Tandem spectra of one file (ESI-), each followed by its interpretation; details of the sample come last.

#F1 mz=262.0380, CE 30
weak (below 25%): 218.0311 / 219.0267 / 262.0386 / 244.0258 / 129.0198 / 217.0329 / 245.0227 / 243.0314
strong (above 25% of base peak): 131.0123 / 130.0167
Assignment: Likely metal adduct ion. (p = 0.60). Observed at 19.0 min.

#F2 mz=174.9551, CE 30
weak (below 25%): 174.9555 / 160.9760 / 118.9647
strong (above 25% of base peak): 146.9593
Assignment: Reads as calcium adduct ion (CaC3H3O6-). (p = 0.89). Observed at 19.0 min.

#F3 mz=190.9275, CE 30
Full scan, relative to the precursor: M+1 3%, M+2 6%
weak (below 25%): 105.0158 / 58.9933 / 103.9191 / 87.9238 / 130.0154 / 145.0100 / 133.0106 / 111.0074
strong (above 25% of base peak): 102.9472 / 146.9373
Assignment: Likely inorganic or metal-containing ion. (p = 0.80). Observed at 19.0 min.

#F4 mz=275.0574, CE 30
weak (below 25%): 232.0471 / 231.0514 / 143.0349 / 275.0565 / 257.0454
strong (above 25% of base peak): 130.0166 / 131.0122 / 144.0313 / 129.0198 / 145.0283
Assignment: Reads as nickel adduct ion (NiC12H15N3O-). (p = 0.51). Observed at 19.1 min.

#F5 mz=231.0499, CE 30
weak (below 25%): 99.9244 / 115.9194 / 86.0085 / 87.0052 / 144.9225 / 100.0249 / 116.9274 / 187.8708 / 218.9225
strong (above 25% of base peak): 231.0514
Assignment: Likely inorganic or metal-containing ion. This scan alone may not settle the call. (p = 0.78). Observed at 19.1 min.

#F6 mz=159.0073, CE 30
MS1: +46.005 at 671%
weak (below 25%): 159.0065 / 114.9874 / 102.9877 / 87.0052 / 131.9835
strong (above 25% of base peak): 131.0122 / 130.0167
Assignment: C9H3O3-; most likely C9H4O3 as [M-H]-. No structure assigned. (p = 0.83). Observed at 19.1 min.

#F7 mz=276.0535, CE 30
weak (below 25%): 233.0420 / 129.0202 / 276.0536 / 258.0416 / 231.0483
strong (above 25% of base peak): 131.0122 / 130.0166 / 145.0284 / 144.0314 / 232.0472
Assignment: Ranked ion formulas (unconfirmed): C13H11ClN3O2- (58% of fragment height). Observed at 19.1 min.

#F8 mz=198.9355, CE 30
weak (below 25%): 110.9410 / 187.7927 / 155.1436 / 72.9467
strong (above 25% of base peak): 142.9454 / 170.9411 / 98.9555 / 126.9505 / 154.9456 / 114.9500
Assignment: Likely inorganic or metal-containing ion. (p = 0.80). Observed at 19.2 min.

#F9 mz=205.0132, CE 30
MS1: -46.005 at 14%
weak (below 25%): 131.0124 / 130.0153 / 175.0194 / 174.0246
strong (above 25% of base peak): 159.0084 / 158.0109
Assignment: Ion formula probably C10H5O5-. Another ion of the same compound would help confirm this. (p = 0.51). Observed at 19.2 min.

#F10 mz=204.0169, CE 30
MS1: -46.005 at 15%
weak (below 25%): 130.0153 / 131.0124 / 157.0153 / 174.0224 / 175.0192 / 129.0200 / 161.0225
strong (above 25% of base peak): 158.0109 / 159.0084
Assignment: Precursor loses CH2O2 to 158.0109, C2H2O3 to 130.0153. Observed at 19.2 min.

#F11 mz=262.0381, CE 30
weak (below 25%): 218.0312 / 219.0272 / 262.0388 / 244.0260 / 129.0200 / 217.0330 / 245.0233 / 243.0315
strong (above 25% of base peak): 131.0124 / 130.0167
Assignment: Likely metal adduct ion. (p = 0.60). Observed at 19.2 min.

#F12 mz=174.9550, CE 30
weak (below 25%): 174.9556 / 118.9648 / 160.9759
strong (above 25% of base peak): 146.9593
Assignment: Reads as calcium adduct ion (CaC3H3O6-). (p = 0.89). Observed at 19.2 min.

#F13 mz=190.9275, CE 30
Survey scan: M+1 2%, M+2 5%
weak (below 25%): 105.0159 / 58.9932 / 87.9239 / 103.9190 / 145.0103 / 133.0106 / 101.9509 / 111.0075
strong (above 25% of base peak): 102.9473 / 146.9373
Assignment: Likely inorganic or metal-containing ion. (p = 0.80). Observed at 19.2 min.

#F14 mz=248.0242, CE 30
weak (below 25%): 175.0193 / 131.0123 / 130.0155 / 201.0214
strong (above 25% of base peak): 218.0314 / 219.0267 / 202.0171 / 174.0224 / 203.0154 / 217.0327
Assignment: Precursor loses CH2O2 to 202.0171, C2H2O3 to 174.0224. Observed at 19.2 min.

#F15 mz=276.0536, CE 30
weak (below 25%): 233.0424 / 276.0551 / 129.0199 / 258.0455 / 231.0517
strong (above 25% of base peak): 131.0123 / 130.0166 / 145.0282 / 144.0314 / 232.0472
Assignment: Ranked ion formulas (unconfirmed): C13H11ClN3O2- (62% of fragment height). Observed at 19.3 min.

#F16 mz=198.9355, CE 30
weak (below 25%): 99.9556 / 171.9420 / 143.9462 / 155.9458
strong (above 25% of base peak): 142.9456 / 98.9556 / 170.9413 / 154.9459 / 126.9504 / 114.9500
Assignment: Likely inorganic or metal-containing ion. (p = 0.80). Observed at 19.3 min.

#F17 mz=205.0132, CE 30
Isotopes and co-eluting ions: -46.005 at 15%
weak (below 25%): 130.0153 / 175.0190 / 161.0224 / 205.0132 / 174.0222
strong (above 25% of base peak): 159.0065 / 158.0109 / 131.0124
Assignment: Ranked ion formulas (unconfirmed): C4H6N4O4P- (74% of fragment height); C5H6ClN4O3- (74% of fragment height). Precursor loses CH2O2 to 159.0065, C2H2O3 to 131.0124. Observed at 19.3 min.

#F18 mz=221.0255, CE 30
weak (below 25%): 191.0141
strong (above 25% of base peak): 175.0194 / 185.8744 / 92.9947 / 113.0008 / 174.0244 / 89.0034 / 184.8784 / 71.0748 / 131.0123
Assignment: Precursor loses CH2O to 191.0141, CH2O2 to 175.0194. Observed at 19.4 min.

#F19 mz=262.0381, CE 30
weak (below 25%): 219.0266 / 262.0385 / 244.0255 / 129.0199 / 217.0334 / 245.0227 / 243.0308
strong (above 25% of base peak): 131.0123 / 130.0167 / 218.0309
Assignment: Likely metal adduct ion. (p = 0.60). Observed at 19.4 min.

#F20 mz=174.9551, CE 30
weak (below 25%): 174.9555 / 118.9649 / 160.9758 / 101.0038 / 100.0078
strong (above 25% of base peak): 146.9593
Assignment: Reads as calcium adduct ion (CaC3H3O6-). This scan alone may not settle the call. (p = 0.85). Observed at 19.4 min.

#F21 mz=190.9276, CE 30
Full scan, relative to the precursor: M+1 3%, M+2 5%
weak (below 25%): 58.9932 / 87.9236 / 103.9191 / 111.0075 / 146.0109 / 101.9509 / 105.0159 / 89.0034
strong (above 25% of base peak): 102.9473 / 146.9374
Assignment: Likely inorganic or metal-containing ion. (p = 0.80). Observed at 19.4 min.

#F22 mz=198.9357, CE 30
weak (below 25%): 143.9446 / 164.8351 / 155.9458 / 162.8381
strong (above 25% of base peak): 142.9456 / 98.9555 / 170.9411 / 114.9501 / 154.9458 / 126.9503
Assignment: Likely inorganic or metal-containing ion. (p = 0.80). Observed at 19.5 min.

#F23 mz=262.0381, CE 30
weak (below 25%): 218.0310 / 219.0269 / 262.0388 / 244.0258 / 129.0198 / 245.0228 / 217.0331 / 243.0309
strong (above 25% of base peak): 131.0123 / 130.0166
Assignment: Likely metal adduct ion. (p = 0.60). Observed at 19.6 min.

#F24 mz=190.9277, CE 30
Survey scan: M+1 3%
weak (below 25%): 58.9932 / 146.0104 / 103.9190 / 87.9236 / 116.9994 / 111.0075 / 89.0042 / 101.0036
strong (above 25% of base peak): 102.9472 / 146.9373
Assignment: Likely inorganic or metal-containing ion. (p = 0.80). Observed at 19.6 min.

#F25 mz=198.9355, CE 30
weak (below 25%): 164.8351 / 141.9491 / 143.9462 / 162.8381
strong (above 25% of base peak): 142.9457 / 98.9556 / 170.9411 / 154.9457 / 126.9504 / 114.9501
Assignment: Likely inorganic or metal-containing ion. (p = 0.80). Observed at 19.7 min.

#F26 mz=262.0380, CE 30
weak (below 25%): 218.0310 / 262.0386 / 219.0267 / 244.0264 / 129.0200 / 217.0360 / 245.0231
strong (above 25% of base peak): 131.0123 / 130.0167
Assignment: Likely metal adduct ion. (p = 0.60). Observed at 19.7 min.

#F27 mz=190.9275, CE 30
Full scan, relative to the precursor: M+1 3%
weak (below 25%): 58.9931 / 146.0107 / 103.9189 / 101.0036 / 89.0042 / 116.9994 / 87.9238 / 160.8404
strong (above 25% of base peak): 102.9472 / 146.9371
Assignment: Likely inorganic or metal-containing ion. (p = 0.80). Observed at 19.7 min.

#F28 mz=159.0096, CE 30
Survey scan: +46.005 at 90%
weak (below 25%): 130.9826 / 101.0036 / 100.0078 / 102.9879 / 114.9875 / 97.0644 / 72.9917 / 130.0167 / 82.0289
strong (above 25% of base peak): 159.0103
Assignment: No confident match or formula. Observed at 19.8 min.

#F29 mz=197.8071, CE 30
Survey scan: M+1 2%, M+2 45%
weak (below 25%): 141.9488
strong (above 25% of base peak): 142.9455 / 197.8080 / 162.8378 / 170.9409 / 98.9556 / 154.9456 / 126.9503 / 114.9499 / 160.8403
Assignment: Likely inorganic or metal-containing ion. (p = 0.80). Observed at 19.8 min.

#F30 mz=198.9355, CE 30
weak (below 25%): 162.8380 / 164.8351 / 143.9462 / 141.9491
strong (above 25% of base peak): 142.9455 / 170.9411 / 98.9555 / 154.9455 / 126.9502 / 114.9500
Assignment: Likely inorganic or metal-containing ion. (p = 0.80). Observed at 19.9 min.

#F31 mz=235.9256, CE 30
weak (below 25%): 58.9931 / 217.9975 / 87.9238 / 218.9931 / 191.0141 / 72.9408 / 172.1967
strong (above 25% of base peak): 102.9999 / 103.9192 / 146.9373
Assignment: Reads as iron adduct ion (FeC4H4O8-). (p = 0.72). Observed at 19.9 min.

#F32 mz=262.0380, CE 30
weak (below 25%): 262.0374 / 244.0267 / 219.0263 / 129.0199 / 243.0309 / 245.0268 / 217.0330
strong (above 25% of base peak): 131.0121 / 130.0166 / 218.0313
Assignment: Likely metal adduct ion. (p = 0.60). Observed at 19.9 min.

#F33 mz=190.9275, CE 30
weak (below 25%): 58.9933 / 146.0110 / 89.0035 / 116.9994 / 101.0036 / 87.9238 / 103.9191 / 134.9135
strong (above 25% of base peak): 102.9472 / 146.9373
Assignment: Likely inorganic or metal-containing ion. (p = 0.80). Observed at 19.9 min.

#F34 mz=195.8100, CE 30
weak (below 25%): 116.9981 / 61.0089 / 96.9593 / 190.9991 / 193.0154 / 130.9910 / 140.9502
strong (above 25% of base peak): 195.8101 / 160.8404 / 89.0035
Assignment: Likely inorganic or metal-containing ion. (p = 0.80) The spectrum may be mixed. Observed at 19.9 min.

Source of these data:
Species: Homo sapiens
Acquired on: Agilent 6545 QTOF
Study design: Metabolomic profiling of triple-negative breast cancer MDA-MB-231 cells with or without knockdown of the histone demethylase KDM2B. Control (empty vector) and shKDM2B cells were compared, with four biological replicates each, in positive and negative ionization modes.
Material: breast cancer cells
Strain: MDA-MB-231
Genotype: control (empty vector)
Extract: 80% methanol
This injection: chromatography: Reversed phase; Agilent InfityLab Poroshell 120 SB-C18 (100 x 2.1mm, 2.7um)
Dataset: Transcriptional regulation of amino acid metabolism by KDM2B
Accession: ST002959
